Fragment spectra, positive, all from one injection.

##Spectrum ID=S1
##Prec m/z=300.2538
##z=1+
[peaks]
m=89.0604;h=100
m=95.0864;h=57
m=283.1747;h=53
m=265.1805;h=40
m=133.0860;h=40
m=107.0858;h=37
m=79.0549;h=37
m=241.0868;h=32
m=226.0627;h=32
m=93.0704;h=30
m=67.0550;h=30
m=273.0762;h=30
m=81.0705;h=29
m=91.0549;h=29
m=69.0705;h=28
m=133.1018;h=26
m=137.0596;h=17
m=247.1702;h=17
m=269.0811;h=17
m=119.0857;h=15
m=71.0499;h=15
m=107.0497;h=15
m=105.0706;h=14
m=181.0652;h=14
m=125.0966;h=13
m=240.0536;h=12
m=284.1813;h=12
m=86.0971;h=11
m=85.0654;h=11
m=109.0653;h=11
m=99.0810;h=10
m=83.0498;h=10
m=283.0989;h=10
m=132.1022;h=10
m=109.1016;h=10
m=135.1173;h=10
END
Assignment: C17H34NO3+; most likely C17H30O3 as [M+NH4]+. No structure assigned. Confidence 0.88. It comes off at 763 s.
Annotated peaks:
  m/z 67.0550 C5H7+
  m/z 69.0705 C5H9+
  m/z 71.0499 C4H7O+
  m/z 79.0549 C6H7+
  m/z 81.0705 C6H9+
  m/z 83.0498 C5H7O+
  m/z 85.0654 C5H9O+
  m/z 91.0549 C7H7+
  m/z 93.0704 C7H9+
  m/z 95.0864 C7H11+
  m/z 99.0810 C6H11O+
  m/z 105.0706 C8H9+ loss of C9H25NO3
  m/z 107.0497 C7H7O+ loss of C10H27NO2
  m/z 107.0858 C8H11+ loss of C9H23NO3
  m/z 109.0653 C7H9O+ loss of C10H25NO2
  m/z 109.1016 C8H13+ loss of C9H21NO3
  m/z 119.0857 C9H11+ loss of C8H23NO3
  m/z 125.0966 C8H13O+ loss of C9H21NO2
  m/z 133.1018 C10H13+ loss of C7H21NO3
  m/z 135.1173 C10H15+ loss of C7H19NO3
  m/z 137.0596 C8H9O2+ loss of C9H25NO

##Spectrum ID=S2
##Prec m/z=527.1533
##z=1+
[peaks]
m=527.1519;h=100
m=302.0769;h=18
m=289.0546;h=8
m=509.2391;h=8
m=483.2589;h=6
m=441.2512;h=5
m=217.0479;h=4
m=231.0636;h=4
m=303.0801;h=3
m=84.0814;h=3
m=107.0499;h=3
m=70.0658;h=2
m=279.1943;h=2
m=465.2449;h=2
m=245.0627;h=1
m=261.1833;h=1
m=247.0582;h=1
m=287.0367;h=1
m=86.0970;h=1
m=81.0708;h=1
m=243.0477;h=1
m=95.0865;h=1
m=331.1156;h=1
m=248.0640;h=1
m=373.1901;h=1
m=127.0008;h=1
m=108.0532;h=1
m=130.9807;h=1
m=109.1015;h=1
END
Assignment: By mass alone: 107.0499 C7H7O+, 84.0814 C5H10N+, 70.0658 C4H8N+. It comes off at 762 s.

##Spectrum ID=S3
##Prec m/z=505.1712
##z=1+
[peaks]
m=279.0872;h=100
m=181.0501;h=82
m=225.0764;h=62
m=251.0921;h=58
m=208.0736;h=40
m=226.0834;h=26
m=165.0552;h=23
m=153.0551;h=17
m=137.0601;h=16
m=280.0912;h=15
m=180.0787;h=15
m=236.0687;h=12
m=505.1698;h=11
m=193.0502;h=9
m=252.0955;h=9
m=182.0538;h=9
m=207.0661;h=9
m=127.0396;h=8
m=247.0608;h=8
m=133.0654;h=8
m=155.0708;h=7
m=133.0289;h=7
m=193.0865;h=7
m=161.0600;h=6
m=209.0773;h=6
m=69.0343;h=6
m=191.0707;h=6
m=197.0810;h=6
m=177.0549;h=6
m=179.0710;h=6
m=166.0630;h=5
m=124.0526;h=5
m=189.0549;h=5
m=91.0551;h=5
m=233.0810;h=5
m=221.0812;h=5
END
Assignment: Tentative composition C25H29O11+. Confidence 0.82. It comes off at 762 s.
Annotated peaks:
  m/z 69.0343 C4H5O+
  m/z 91.0551 C7H7+
  m/z 127.0396 C6H7O3+
  m/z 133.0289 C8H5O2+
  m/z 133.0654 C9H9O+
  m/z 137.0601 C8H9O2+
  m/z 153.0551 C8H9O3+
  m/z 155.0708 C8H11O3+
  m/z 161.0600 C10H9O2+
  m/z 165.0552 C9H9O3+
  m/z 177.0549 C10H9O3+
  m/z 179.0710 C10H11O3+
  m/z 180.0787 C10H12O3+•
  m/z 181.0501 C9H9O4+
  m/z 189.0549 C11H9O3+
  m/z 191.0707 C11H11O3+
  m/z 193.0502 C10H9O4+
  m/z 193.0865 C11H13O3+
  m/z 197.0810 C10H13O4+
  m/z 207.0661 C11H11O4+
  m/z 208.0736 C11H12O4+•
  m/z 221.0812 C12H13O4+
  m/z 225.0764 C11H13O5+
  m/z 236.0687 C12H12O5+•
  m/z 247.0608 C13H11O5+
  m/z 251.0921 C13H15O5+
  m/z 279.0872 C14H15O6+
  m/z 505.1698 C25H29O11+ (precursor)

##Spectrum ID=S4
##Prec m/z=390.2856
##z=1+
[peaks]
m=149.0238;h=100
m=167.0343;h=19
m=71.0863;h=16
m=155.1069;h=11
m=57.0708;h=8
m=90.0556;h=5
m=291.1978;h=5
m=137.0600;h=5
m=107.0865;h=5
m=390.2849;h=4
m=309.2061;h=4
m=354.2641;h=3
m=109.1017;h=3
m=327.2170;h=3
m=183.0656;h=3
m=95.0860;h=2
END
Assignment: Tentative composition C20H40NO6+. The call may need more than this one scan. Confidence 0.72. It comes off at 765 s.
Annotated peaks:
  m/z 57.0708 C4H9+
  m/z 71.0863 C5H11+
  m/z 107.0865 C8H11+
  m/z 137.0600 C8H9O2+
  m/z 149.0238 C8H5O3+
  m/z 155.1069 C9H15O2+
  m/z 167.0343 C8H7O4+
  m/z 291.1978 C18H27O3+ loss of C2H13NO3
  m/z 390.2849 C20H40NO6+ (precursor)

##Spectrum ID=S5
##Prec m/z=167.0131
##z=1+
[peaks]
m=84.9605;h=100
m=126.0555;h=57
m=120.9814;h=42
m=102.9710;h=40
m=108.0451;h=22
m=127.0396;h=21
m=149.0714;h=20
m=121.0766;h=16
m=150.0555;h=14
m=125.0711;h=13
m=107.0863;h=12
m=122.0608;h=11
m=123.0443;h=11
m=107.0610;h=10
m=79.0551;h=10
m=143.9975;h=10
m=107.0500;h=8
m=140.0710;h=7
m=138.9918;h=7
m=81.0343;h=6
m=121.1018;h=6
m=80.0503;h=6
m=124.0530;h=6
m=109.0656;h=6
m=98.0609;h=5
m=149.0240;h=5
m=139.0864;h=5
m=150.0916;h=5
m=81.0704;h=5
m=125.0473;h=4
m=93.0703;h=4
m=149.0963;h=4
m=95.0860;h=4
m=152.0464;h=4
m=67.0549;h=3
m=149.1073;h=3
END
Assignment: Probably not a sample metabolite as such: calcium adduct ion, CaC5H7N2O2+. Confidence 0.65. It comes off at 766 s.

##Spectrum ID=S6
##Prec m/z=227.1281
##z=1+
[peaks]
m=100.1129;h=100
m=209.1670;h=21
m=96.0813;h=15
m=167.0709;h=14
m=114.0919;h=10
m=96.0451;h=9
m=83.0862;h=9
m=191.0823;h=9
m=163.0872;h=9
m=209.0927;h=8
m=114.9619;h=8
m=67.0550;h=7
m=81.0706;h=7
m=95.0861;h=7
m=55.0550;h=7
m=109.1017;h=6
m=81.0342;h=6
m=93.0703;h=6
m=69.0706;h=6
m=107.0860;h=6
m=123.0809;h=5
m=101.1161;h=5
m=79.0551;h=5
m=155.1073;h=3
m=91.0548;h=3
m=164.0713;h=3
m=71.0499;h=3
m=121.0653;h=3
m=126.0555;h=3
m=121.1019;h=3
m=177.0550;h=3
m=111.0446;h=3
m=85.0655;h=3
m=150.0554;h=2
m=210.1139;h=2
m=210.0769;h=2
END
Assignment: C12H19O4+; most likely C12H18O4 as [M+H]+. No structure assigned. Some main peaks are unassigned, so the spectrum may be mixed. It comes off at 767 s.

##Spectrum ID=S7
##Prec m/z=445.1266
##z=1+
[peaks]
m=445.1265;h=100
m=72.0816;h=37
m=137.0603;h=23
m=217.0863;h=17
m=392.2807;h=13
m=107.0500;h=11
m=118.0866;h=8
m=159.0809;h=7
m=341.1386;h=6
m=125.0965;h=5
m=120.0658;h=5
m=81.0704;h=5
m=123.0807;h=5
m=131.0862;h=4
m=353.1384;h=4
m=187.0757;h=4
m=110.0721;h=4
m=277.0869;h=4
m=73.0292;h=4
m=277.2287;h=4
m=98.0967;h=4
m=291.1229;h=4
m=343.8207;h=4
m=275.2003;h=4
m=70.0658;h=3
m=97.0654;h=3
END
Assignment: C21H26KO8+; most likely C21H26O8 as [M+K]+. No structure assigned. Another ion of the same compound would help confirm this. Confidence 0.90. It comes off at 762 s.
Annotated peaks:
  m/z 73.0292 C3H5O2+
  m/z 81.0704 C6H9+
  m/z 97.0654 C6H9O+
  m/z 107.0500 C7H7O+
  m/z 123.0807 C8H11O+
  m/z 125.0965 C8H13O+
  m/z 131.0862 C10H11+
  m/z 137.0603 C8H9O2+
  m/z 159.0809 C11H11O+
  m/z 187.0757 C12H11O2+
  m/z 217.0863 C13H13O3+
  m/z 277.0869 C18H13O3+ loss of C3H13KO5
  m/z 445.1265 C21H26KO8+ (precursor)

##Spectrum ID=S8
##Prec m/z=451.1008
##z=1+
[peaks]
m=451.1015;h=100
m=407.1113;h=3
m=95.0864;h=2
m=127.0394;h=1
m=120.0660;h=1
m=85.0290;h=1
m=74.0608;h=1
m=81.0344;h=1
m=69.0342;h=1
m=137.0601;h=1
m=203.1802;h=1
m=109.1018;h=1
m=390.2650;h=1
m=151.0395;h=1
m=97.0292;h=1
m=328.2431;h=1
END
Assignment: Tentative composition C22H20NaO9+. This scan alone may not settle the call. Confidence 0.71. It comes off at 764 s.
Annotated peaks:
  m/z 69.0342 C4H5O+
  m/z 81.0344 C5H5O+
  m/z 85.0290 C4H5O2+
  m/z 95.0864 C7H11+
  m/z 97.0292 C5H5O2+
  m/z 109.1018 C8H13+
  m/z 127.0394 C6H7O3+
  m/z 137.0601 C8H9O2+
  m/z 151.0395 C8H7O3+
  m/z 407.1113 C21H20NaO7+ loss of CO2
  m/z 451.1015 C22H20NaO9+ (precursor)

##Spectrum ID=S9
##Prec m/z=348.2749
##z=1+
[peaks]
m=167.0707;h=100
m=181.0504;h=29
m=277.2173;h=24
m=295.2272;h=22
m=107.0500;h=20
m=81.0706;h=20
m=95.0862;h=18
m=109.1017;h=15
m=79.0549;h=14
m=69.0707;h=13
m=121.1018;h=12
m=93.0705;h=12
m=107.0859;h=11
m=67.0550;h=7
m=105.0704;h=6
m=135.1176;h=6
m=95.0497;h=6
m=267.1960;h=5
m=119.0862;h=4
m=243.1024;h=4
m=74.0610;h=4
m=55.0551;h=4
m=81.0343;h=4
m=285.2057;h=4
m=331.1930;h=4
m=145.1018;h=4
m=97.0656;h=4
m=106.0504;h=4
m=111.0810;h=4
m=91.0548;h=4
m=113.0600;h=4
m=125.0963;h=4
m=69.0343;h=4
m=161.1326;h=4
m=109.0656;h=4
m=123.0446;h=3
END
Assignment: C18H38NO5+; most likely C18H34O5 as [M+NH4]+. No structure assigned. Confidence 0.73. It comes off at 765 s.
Annotated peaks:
  m/z 55.0551 C4H7+
  m/z 67.0550 C5H7+
  m/z 69.0707 C5H9+
  m/z 79.0549 C6H7+
  m/z 81.0343 C5H5O+
  m/z 81.0706 C6H9+
  m/z 93.0705 C7H9+
  m/z 95.0497 C6H7O+
  m/z 95.0862 C7H11+
  m/z 105.0704 C8H9+
  m/z 107.0500 C7H7O+
  m/z 107.0859 C8H11+
  m/z 109.1017 C8H13+
  m/z 119.0862 C9H11+
  m/z 121.1018 C9H13+
  m/z 135.1176 C10H15+
  m/z 167.0707 C9H11O3+ loss of C9H27NO2
  m/z 267.1960 C16H27O3+ loss of C2H11NO2
  m/z 277.2173 C18H29O2+ loss of H9NO3

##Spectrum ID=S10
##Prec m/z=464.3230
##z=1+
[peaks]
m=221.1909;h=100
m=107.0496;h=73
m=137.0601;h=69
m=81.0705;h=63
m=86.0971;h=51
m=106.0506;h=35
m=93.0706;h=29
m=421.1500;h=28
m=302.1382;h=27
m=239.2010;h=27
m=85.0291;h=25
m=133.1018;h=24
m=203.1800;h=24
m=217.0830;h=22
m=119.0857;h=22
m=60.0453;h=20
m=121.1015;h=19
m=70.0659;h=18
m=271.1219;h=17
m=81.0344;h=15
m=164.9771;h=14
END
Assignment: Tentative composition C23H46NO8+. Confidence 0.51. It comes off at 763 s.
Annotated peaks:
  m/z 81.0344 C5H5O+
  m/z 81.0705 C6H9+
  m/z 85.0291 C4H5O2+
  m/z 93.0706 C7H9+
  m/z 107.0496 C7H7O+
  m/z 119.0857 C9H11+
  m/z 121.1015 C9H13+
  m/z 133.1018 C10H13+
  m/z 137.0601 C8H9O2+
  m/z 203.1800 C15H23+
  m/z 221.1909 C15H25O+
  m/z 239.2010 C15H27O2+

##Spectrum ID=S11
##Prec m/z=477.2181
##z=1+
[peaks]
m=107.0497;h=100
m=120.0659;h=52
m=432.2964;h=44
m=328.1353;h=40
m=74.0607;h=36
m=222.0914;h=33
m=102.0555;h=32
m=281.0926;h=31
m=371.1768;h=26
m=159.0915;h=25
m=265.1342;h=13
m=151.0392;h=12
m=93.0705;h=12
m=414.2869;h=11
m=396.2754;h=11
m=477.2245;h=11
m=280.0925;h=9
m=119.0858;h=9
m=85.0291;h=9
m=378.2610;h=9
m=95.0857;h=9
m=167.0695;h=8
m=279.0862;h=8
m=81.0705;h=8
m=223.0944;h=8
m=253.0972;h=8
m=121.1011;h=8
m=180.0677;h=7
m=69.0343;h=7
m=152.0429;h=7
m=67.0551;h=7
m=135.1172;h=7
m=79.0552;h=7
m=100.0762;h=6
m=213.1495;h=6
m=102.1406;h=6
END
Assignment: C31H29N2O3+; most likely C31H28N2O3 as [M+H]+. No structure assigned. This scan alone may not settle the call. Confidence 0.85. It comes off at 766 s.
Annotated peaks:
  m/z 67.0551 C5H7+
  m/z 69.0343 C4H5O+
  m/z 74.0607 C3H8NO+
  m/z 79.0552 C6H7+
  m/z 81.0705 C6H9+
  m/z 85.0291 C4H5O2+
  m/z 93.0705 C7H9+
  m/z 95.0857 C7H11+
  m/z 100.0762 C5H10NO+
  m/z 102.0555 C4H8NO2+
  m/z 107.0497 C7H7O+
  m/z 119.0858 C9H11+
  m/z 120.0659 C4H10NO3+
  m/z 121.1011 C9H13+
  m/z 135.1172 C10H15+
  m/z 151.0392 C8H7O3+
  m/z 265.1342 C17H17N2O+
  m/z 281.0926 C16H13N2O3+ loss of C15H16
  m/z 328.1353 C22H18NO2+ loss of C9H11NO
  m/z 371.1768 C24H23N2O2+ loss of C7H6O
  m/z 477.2245 C31H29N2O3+ (precursor)

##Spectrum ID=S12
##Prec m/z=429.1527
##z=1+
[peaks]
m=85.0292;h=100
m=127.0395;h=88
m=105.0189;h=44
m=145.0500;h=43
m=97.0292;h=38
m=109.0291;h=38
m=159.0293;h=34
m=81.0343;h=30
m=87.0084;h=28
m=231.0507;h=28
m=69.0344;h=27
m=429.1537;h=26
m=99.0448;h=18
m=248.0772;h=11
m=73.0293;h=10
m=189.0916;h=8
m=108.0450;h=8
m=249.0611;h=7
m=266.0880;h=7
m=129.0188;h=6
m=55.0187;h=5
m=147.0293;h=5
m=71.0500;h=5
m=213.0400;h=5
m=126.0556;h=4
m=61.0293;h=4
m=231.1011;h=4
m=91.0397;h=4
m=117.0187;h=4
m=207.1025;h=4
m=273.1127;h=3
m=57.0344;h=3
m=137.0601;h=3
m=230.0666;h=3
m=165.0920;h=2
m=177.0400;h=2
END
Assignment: C21H26NaO8+; most likely C21H26O8 as [M+Na]+. No structure assigned. Another ion of the same compound would help confirm this. Confidence 0.87. It comes off at 762 s.
Annotated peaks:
  m/z 55.0187 C3H3O+
  m/z 61.0293 C2H5O2+
  m/z 69.0344 C4H5O+
  m/z 71.0500 C4H7O+
  m/z 73.0293 C3H5O2+
  m/z 81.0343 C5H5O+
  m/z 85.0292 C4H5O2+
  m/z 87.0084 C3H3O3+
  m/z 91.0397 C3H7O3+
  m/z 97.0292 C5H5O2+
  m/z 99.0448 C5H7O2+
  m/z 105.0189 C3H5O4+
  m/z 109.0291 C6H5O2+
  m/z 127.0395 C6H7O3+
  m/z 129.0188 C5H5O4+
  m/z 145.0500 C6H9O4+
  m/z 147.0293 C5H7O5+
  m/z 159.0293 C6H7O5+
  m/z 189.0916 C12H13O2+
  m/z 213.0400 C9H9O6+
  m/z 231.0507 C9H11O7+ loss of C12H15NaO
  m/z 231.1011 C12H16NaO3+ loss of C9H10O5
  m/z 249.0611 C9H13O8+ loss of C12H13Na
  m/z 429.1537 C21H26NaO8+ (precursor)

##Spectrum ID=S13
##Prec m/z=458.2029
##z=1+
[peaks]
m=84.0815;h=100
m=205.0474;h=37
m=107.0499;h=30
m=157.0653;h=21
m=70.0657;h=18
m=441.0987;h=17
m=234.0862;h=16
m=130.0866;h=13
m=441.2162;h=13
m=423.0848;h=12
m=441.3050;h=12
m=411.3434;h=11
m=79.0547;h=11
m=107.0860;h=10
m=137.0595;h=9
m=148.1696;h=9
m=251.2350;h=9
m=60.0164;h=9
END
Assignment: By mass alone: 157.0653 C11H9O+, 130.0866 C6H12NO2+, 107.0860 C8H11+, 107.0499 C7H7O+, 84.0815 C5H10N+, 79.0547 C6H7+, 70.0657 C4H8N+. It comes off at 765 s.

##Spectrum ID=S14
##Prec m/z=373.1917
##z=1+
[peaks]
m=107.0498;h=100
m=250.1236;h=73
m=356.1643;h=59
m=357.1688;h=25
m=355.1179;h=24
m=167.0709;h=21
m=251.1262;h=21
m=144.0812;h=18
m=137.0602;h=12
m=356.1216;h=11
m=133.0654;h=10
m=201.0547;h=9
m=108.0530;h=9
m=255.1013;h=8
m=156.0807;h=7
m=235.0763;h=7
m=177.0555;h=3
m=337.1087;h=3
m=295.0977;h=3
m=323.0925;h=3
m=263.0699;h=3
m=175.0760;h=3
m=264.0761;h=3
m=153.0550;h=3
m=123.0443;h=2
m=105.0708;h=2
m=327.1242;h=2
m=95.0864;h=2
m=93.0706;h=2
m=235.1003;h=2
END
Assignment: By mass alone: 144.0812 C10H10N+, 107.0498 C7H7O+. It comes off at 762 s.

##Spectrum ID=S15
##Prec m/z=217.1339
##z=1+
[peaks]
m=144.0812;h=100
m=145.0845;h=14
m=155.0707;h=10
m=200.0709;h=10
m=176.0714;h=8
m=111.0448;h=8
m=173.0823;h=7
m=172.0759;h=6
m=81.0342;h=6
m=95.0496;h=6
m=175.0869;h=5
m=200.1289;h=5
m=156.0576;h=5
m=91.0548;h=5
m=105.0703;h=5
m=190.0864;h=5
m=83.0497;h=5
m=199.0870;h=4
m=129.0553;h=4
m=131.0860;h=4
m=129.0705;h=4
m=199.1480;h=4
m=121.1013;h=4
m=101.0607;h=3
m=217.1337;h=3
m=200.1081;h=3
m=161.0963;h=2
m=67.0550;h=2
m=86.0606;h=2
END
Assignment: [M+H]+ of C13H16N2O; probably C3:0 Tryptamine, CCC(=O)NCCc1c[nH]c2ccccc12 or a near isomer. Confidence 0.76. It comes off at 766 s.
Possible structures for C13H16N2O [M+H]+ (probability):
  C3:0 Tryptamine, CCC(=O)NCCc1c[nH]c2ccccc12: 0.27
  other: 0.73
Annotated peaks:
  m/z 81.0342 C5H5O+ loss of C8H12N2
  m/z 83.0497 C5H7O+ loss of C8H10N2
  m/z 91.0548 C7H7+ loss of C6H10N2O
  m/z 95.0496 C6H7O+ loss of C7H10N2
  m/z 105.0703 C8H9+ loss of C5H8N2O
  m/z 144.0812 C10H10N+ loss of C3H7NO
  m/z 172.0759 C11H10NO+ loss of C2H7N
  m/z 175.0869 C10H11N2O+ loss of C3H6
  m/z 217.1337 C13H17N2O+ (precursor)

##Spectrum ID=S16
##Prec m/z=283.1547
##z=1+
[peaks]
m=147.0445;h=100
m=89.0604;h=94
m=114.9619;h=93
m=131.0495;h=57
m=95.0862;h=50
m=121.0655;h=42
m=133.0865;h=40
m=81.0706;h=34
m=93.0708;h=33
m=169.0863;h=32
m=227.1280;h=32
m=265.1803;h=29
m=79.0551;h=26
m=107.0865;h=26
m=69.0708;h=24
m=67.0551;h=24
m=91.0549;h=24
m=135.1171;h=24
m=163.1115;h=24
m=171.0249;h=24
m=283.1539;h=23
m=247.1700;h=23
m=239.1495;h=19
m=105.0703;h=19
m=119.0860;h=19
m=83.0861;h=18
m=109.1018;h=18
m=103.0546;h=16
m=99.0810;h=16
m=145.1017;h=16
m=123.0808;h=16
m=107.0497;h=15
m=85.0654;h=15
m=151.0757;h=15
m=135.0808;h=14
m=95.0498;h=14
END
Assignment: C15H23O5+; most likely C15H22O5 as [M+H]+. No structure assigned. Confidence 0.74. It comes off at 763 s.
Annotated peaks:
  m/z 67.0551 C5H7+
  m/z 69.0708 C5H9+
  m/z 79.0551 C6H7+
  m/z 81.0706 C6H9+
  m/z 83.0861 C6H11+
  m/z 85.0654 C5H9O+ loss of C10H14O4
  m/z 89.0604 C4H9O2+ loss of C11H14O3
  m/z 91.0549 C7H7+ loss of C8H16O5
  m/z 93.0708 C7H9+ loss of C8H14O5
  m/z 95.0498 C6H7O+ loss of C9H16O4
  m/z 95.0862 C7H11+ loss of C8H12O5
  m/z 99.0810 C6H11O+ loss of C9H12O4
  m/z 103.0546 C8H7+ loss of C7H16O5
  m/z 105.0703 C8H9+ loss of C7H14O5
  m/z 107.0497 C7H7O+ loss of C8H16O4
  m/z 107.0865 C8H11+ loss of C7H12O5
  m/z 109.1018 C8H13+ loss of C7H10O5
  m/z 119.0860 C9H11+ loss of C6H12O5
  m/z 121.0655 C8H9O+ loss of C7H14O4
  m/z 123.0808 C8H11O+ loss of C7H12O4
  m/z 131.0495 C9H7O+ loss of C6H16O4
  m/z 133.0865 C6H13O3+ loss of C9H10O2
  m/z 135.0808 C9H11O+ loss of C6H12O4
  m/z 135.1171 C10H15+ loss of C5H8O5
  m/z 145.1017 C11H13+ loss of C4H10O5
  m/z 147.0445 C9H7O2+ loss of C6H16O3
  m/z 151.0757 C9H11O2+ loss of C6H12O3
  m/z 169.0863 C9H13O3+ loss of C6H10O2
  m/z 283.1539 C15H23O5+ (precursor)

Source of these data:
Organism or sample type: Cyrtopodium glutiniferum
Instrument: Q Exactive Plus
Preparation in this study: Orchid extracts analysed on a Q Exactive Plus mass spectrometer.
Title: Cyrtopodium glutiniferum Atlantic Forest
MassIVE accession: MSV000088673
